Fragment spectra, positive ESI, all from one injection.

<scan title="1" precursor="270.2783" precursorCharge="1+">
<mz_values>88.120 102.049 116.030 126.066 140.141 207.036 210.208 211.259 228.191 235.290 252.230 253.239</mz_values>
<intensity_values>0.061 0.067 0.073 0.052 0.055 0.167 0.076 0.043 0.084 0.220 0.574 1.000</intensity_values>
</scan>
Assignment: Ion formula probably C17H36NO+. tR 43.4 min.

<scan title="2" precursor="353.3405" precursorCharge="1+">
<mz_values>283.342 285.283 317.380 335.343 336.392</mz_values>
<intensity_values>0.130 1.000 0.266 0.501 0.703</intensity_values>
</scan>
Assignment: Ion formula probably C23H45O2+. This scan alone may not settle the call. Much of the strong signal is not assigned to this ion. tR 43.5 min.

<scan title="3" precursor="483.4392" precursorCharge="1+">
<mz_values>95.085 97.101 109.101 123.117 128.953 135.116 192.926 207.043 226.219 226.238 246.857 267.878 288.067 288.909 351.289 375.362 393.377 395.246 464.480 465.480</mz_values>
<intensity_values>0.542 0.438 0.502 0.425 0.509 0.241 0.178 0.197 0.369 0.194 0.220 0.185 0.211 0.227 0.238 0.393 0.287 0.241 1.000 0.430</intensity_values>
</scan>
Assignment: By mass alone: 123.117 C9H15+, 109.101 C8H13+, 97.101 C7H13+, 95.085 C7H11+. tR 43.5 min.

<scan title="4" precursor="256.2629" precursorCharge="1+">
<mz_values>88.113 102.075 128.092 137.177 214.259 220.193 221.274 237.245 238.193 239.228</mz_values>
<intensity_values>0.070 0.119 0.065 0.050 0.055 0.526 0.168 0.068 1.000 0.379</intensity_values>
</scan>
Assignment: Ion formula probably C16H34NO+. Much of the strong signal is not assigned to this ion. tR 43.6 min.

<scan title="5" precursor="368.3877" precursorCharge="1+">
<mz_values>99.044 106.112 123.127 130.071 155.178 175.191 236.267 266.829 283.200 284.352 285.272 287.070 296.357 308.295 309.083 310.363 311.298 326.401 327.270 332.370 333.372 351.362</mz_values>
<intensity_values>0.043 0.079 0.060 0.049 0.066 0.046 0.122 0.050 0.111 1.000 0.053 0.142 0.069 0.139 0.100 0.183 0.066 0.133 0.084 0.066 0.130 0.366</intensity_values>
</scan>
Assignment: Ion formula probably C24H50NO+. Much of the strong signal is not assigned to this ion. tR 43.7 min.

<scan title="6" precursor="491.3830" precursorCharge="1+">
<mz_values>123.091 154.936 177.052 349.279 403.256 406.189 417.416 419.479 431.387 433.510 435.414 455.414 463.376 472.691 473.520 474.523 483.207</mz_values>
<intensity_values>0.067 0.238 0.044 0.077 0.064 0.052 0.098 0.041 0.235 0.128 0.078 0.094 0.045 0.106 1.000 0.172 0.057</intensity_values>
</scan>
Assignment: Ion formula probably C29H51N2O4+. This scan alone may not settle the call. tR 44.0 min.

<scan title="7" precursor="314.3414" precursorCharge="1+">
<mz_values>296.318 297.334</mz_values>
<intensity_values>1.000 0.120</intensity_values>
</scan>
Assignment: Ion formula probably C20H44NO+. This scan alone may not settle the call. Much of the strong signal is not assigned to this ion. tR 44.1 min.

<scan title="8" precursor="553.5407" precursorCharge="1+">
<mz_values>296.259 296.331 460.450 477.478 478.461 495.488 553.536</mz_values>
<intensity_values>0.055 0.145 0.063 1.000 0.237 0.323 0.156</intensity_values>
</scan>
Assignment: Candidate ion formulas, none certain: C33H69N4O2+ (79% of fragment height). tR 44.1 min.

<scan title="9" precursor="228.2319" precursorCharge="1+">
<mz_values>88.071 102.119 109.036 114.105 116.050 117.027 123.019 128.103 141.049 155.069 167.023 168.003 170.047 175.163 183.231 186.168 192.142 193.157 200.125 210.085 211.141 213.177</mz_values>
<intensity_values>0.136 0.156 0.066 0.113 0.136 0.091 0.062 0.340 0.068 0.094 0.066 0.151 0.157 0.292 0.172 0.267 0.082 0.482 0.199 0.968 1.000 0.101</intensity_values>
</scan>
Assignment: Ion formula probably C14H30NO+. This scan alone may not settle the call. Much of the strong signal is not assigned to this ion. tR 44.1 min.

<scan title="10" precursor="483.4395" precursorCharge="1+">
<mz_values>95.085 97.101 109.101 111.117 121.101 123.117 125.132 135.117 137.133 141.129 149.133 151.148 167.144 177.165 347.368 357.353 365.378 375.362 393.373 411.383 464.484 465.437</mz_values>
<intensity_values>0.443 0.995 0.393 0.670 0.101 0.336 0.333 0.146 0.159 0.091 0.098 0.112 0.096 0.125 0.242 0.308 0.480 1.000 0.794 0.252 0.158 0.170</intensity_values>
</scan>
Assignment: Ion formula probably C30H59O4+. This scan alone may not settle the call. tR 44.6 min.
Fragment ions: 411.383 = C26H51O3+ (loss of C4H8O); 393.373 = C26H49O2+ (loss of C4H10O2); 365.378 = C25H49O+; 347.368 = C25H47+; 167.144 = C11H19O+; 151.148 = C11H19+; 149.133 = C11H17+; 137.133 = C10H17+; 135.117 = C10H15+; 125.132 = C9H17+; 123.117 = C9H15+; 121.101 = C9H13+; 111.117 = C8H15+; 109.101 = C8H13+; 97.101 = C7H13+; 95.085 = C7H11+
Structure candidates for C30H58O4 [M+H]+, most likely first: CCCCCCCCCCC(O)C1CCC(C2CCC(C(O)CCCCCCCCCC)O2)O1 0.06; dimethyl octacosanedioate, COC(=O)CCCCCCCCCCCCCCCCCCCCCCCCCCC(=O)OC 0.03; 29-methoxy-29-oxononacosanoic acid, COC(=O)CCCCCCCCCCCCCCCCCCCCCCCCCCCC(=O)O 0.03; not listed 0.88

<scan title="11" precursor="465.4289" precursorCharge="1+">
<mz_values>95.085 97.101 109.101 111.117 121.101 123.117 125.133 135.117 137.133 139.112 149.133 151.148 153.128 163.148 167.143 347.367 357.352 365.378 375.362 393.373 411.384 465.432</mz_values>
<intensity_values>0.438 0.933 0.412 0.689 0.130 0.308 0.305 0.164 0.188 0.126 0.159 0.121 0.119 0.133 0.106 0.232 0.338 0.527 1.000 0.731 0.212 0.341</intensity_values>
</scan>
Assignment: Ion formula probably C30H57O3+. tR 44.6 min.
Fragment ions: 465.432 = C30H57O3+ (precursor); 411.384 = C26H51O3+ (loss of C4H6); 393.373 = C26H49O2+ (loss of C4H8O); 375.362 = C26H47O+ (loss of C4H10O2); 365.378 = C25H49O+; 347.367 = C25H47+; 167.143 = C11H19O+; 163.148 = C12H19+; 153.128 = C10H17O+; 151.148 = C11H19+; 149.133 = C11H17+; 139.112 = C9H15O+; 137.133 = C10H17+; 135.117 = C10H15+; 125.133 = C9H17+; 123.117 = C9H15+; 121.101 = C9H13+; 111.117 = C8H15+; 109.101 = C8H13+; 97.101 = C7H13+; 95.085 = C7H11+

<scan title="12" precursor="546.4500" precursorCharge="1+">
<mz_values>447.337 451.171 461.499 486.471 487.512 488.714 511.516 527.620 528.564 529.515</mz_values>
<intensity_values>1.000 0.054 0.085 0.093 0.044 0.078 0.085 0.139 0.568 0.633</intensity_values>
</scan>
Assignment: Ion formula probably C34H60NO4+. This scan alone may not settle the call. tR 44.7 min.

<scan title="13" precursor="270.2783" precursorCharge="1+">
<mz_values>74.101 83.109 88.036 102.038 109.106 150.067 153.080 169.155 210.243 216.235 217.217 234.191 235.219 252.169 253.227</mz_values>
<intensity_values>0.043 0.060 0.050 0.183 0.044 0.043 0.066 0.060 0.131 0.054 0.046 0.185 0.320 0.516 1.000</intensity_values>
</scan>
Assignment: Ion formula probably C17H36NO+. Much of the strong signal is not assigned to this ion. tR 44.7 min.

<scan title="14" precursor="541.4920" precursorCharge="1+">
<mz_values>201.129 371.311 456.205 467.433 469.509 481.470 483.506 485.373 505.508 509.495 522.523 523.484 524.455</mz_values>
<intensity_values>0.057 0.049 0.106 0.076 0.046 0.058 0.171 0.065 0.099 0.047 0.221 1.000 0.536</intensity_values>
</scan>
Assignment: Ion formula probably C32H65N2O4+. tR 44.7 min.

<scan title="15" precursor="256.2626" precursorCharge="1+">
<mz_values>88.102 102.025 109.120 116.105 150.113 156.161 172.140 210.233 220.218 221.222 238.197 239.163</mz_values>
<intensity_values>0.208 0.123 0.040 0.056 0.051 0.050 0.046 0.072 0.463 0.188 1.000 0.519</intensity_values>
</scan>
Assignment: Ion formula probably C16H34NO+. This scan alone may not settle the call. Much of the strong signal is not assigned to this ion. tR 44.8 min.

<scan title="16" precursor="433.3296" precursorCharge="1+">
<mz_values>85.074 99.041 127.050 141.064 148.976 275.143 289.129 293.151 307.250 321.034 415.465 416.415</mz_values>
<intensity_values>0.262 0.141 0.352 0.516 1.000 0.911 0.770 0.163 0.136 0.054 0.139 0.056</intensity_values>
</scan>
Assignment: Ion formula probably C27H45O4+. This scan alone may not settle the call. Much of the strong signal is not assigned to this ion. tR 44.8 min.

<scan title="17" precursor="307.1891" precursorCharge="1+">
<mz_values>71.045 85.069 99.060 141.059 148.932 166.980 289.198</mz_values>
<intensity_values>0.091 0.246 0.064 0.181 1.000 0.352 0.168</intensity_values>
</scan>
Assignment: The ion is C18H27O4+. This scan alone may not settle the call. Much of the strong signal is not assigned to this ion. tR 44.9 min.

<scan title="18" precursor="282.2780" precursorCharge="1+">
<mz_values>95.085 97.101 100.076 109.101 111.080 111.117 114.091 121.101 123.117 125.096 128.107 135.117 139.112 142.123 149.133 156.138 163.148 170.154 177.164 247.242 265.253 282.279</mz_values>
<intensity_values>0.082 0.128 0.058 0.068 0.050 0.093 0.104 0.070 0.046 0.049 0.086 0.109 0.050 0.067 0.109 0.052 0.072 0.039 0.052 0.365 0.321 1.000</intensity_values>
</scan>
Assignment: A weak lead: FA 18:1 amide, C18H35NO, [M+H]+. tR 45.0 min.
Fragment ions: 282.279 = C18H36NO+ (precursor); 265.253 = C18H33O+ (loss of NH3); 247.242 = C18H31+ (loss of H2O + NH3); 170.154 = C10H20NO+; 156.138 = C9H18NO+; 149.133 = C11H17+; 142.123 = C8H16NO+; 139.112 = C9H15O+; 135.117 = C10H15+; 128.107 = C7H14NO+; 125.096 = C8H13O+; 123.117 = C9H15+; 121.101 = C9H13+; 114.091 = C6H12NO+; 111.117 = C8H15+; 111.080 = C7H11O+; 109.101 = C8H13+; 100.076 = C5H10NO+; 97.101 = C7H13+; 95.085 = C7H11+

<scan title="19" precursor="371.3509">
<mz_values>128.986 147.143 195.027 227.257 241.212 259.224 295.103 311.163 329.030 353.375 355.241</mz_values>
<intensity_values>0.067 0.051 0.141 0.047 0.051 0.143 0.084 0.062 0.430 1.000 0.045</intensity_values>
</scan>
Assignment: Ion formula probably C23H47O3+. This ion alone may not settle the call. Much of the strong signal is not assigned to this ion. tR 45.0 min.

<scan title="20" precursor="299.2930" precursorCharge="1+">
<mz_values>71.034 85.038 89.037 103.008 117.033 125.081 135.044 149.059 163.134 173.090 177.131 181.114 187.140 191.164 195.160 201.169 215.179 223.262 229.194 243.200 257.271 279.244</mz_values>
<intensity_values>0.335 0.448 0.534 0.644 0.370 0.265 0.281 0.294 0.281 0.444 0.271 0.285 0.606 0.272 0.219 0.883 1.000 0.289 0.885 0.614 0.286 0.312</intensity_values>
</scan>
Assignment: Ion formula probably C19H39O2+. Much of the strong signal is not assigned to this ion. tR 45.1 min.

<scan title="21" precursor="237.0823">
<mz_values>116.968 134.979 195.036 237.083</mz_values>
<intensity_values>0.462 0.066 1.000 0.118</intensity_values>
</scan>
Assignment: Likely calcium adduct ion: CaC8H21O3S+. tR 45.3 min.

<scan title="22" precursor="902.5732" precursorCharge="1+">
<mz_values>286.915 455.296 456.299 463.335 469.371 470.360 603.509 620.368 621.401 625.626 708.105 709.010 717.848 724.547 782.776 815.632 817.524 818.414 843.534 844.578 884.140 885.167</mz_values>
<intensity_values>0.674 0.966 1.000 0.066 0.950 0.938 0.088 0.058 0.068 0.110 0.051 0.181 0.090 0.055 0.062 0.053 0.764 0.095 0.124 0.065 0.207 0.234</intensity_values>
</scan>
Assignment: Ion formula probably C47H85NO13P+. This ion alone may not settle the call. tR 45.4 min.
Fragment ions: 817.524 = C43H78O12P+ (loss of C4H7NO); 724.547 = C38H79NO9P+; 625.626 = C44H81O+; 621.401 = C35H57O9+; 603.509 = C35H72O5P+; 470.360 = C23H53NO6P+; 469.371 = C34H47N+•; 456.299 = C25H45O5P+•; 455.296 = C32H39O2+

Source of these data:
Source: Homo sapiens
Mass spectrometer: LTQ Orbitrap Velos
Material: Calu-3 2B4 cells
Treatment: MERS-CoV expressing RFP infection
Time: 18 hours
Method: lipidomics, positive mode
Title: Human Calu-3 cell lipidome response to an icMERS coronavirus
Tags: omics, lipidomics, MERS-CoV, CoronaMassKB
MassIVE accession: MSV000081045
